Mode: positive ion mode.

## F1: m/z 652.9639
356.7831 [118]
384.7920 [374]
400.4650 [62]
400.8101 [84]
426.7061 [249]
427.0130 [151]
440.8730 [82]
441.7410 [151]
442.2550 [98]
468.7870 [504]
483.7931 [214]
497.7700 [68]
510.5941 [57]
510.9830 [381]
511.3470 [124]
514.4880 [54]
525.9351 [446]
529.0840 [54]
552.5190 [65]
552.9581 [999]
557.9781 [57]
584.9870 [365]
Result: Reads as inorganic or metal-containing ion. Estimated probability 0.65. RT 19.3 min.

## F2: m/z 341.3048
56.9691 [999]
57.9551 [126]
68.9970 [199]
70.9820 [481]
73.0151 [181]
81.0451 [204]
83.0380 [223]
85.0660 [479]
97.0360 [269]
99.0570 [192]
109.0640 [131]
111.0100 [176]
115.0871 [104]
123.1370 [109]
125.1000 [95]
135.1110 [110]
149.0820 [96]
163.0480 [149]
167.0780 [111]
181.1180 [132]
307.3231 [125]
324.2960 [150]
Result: The ion is C21H41O3+. A better scan would help confirm this. Some main peaks are unassigned, so the spectrum may be mixed. RT 19.3 min.

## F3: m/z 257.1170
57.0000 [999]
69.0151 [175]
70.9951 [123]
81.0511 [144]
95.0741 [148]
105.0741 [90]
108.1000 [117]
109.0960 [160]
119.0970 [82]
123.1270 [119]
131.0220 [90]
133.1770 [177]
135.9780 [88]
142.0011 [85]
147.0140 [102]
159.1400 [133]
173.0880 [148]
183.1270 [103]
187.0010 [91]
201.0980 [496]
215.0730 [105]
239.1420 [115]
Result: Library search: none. No formula scored well. Precursor loses H3PO4 to 159.1400. RT 19.3 min.

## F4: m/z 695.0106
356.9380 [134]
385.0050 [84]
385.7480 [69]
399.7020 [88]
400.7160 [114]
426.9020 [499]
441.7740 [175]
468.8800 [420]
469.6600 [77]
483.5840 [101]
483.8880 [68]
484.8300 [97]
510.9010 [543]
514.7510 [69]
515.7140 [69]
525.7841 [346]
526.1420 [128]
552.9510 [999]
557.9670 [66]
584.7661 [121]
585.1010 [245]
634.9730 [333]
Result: Reads as inorganic or metal-containing ion. Estimated probability 0.65. RT 19.3 min.

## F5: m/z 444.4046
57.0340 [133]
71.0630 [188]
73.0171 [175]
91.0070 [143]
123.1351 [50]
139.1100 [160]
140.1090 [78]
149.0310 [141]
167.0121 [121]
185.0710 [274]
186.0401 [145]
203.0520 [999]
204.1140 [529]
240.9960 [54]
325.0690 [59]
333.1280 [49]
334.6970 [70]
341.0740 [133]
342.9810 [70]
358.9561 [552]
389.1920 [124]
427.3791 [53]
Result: Tentative composition C26H54NO4+. Some main peaks are unassigned, so the spectrum may be mixed. RT 19.3 min.

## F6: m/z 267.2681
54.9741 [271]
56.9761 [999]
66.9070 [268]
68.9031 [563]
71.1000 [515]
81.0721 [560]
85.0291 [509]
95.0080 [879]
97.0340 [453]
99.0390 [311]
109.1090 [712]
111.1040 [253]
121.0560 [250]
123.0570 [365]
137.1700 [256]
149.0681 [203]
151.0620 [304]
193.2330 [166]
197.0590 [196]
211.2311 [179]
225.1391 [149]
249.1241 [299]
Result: The ion is C18H35O+. A better scan would help confirm this. Some main peaks are unassigned, so the spectrum may be mixed. RT 19.3 min.

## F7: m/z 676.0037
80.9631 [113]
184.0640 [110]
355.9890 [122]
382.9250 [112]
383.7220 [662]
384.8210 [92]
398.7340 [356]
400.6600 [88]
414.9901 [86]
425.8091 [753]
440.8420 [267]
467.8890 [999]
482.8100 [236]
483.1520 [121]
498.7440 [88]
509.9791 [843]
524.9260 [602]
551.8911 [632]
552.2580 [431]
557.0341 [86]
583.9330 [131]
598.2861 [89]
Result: Reads as inorganic or metal-containing ion. Estimated probability 0.65. RT 19.3 min.

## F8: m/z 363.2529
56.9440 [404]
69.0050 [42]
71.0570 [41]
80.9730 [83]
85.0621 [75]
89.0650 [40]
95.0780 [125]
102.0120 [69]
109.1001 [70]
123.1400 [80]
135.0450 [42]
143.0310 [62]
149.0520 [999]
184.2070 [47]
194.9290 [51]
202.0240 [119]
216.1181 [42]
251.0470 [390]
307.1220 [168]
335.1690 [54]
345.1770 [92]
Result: Tentative composition C22H35O4+. Some main peaks are unassigned, so the spectrum may be mixed. RT 19.3 min.

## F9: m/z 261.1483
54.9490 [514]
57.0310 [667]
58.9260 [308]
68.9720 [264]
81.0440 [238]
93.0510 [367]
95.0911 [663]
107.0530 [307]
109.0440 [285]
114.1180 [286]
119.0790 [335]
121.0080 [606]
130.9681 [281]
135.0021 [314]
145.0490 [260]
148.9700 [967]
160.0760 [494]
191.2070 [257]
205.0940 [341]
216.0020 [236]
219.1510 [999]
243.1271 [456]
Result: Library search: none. No formula scored well. RT 19.3 min.

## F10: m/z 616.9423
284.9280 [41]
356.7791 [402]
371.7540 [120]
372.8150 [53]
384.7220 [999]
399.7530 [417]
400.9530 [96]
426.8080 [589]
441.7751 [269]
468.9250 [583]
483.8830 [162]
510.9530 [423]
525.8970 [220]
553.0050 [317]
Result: Reads as inorganic or metal-containing ion. Estimated probability 0.65. RT 19.3 min.

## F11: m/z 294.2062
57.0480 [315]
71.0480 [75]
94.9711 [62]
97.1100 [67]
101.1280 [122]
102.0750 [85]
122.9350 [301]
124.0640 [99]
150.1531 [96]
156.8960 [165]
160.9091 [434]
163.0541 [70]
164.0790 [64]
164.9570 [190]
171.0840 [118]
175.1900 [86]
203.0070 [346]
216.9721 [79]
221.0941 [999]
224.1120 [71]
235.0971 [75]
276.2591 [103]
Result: Tentative composition C17H28NO3+. A better scan would help confirm this. Some main peaks are unassigned, so the spectrum may be mixed. RT 19.3 min.

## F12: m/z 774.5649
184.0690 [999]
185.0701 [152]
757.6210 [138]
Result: Tentative composition C42H81NO9P+. RT 19.3 min.

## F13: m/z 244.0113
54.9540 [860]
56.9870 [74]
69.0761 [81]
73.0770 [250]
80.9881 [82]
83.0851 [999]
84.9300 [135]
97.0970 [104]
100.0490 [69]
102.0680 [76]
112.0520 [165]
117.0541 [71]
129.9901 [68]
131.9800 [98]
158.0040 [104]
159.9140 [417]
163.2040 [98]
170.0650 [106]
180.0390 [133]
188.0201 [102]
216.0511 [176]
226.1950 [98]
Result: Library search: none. No formula scored well. RT 19.3 min.

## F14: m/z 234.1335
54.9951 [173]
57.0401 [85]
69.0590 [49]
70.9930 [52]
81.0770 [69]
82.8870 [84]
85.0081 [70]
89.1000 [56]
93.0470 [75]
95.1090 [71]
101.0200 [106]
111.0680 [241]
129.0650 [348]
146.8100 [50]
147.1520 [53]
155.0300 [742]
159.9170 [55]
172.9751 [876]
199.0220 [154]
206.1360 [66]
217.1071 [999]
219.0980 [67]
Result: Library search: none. No formula scored well. Precursor loses NH3 to 217.1071. RT 19.3 min.

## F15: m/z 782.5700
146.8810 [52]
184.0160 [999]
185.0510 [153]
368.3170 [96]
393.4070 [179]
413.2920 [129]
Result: Likely the lipid PC 36:4 (C44H80NO8P, [M+H]+). Estimated probability 0.74. RT 19.3 min.
Peaks:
- 184.0160 C7H7NO3P+
- 393.4070 C27H53O+
- 413.2920 C26H39NO3+•

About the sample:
Sample origin: Homo sapiens
Mass spectrometer: Orbitrap Eclipse
Study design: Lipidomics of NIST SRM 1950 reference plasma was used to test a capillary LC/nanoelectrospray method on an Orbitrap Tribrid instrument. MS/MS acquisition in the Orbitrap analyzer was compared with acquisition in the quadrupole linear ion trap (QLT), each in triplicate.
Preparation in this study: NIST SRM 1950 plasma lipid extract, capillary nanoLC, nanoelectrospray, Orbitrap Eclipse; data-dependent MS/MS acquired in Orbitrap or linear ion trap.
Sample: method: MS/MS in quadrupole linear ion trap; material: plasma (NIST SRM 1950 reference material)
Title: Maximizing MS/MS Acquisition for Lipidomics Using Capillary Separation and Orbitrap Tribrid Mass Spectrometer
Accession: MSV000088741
